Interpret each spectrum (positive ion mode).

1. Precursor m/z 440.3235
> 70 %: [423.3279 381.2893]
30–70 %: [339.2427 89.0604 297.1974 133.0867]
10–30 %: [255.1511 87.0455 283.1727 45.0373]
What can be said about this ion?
Small ions: 89.0604 C4H9O2+, 87.0455 C4H7O2+. Formula: undetermined. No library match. Retention 13.8 min.

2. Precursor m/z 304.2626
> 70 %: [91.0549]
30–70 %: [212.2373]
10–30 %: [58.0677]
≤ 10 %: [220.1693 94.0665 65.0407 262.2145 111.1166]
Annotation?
Formula candidates: C20H34NO+, score 0.73. If right, neutral C20H33NO, [M+H]+. Assuming C20H34NO+: main product ions: 220.1693 C14H22NO+, 212.2373 C14H30N+, 94.0665 C6H8N+, 91.0549 C7H7+. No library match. Retention 13.9 min.

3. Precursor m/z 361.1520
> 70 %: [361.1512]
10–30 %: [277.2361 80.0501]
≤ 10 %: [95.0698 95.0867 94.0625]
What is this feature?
Small ions: 95.0867 C7H11+, 80.0501 C5H6N+. Formula: undetermined. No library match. Retention 14.0 min.

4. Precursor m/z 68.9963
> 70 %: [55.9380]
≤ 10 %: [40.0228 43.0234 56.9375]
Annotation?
Likely inorganic or metal-containing ion. Retention 14.2 min.

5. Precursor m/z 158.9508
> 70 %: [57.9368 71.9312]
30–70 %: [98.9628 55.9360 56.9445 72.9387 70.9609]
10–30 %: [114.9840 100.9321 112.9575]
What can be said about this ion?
Likely inorganic or metal-containing ion. Retention 14.3 min.

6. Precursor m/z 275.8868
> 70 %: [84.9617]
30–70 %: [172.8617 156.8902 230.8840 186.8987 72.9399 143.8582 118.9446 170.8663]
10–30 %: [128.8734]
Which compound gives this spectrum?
Likely inorganic or metal-containing ion. Retention 14.3 min.

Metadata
Source given for the study: unidentified soil organisms
MS platform: TripleTOF 5600
Study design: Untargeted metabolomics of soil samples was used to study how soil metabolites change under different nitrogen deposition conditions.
Material: soil
Method: positive mode, TripleTOF 5600
Project: Nitrogen deposition soil samples
MassIVE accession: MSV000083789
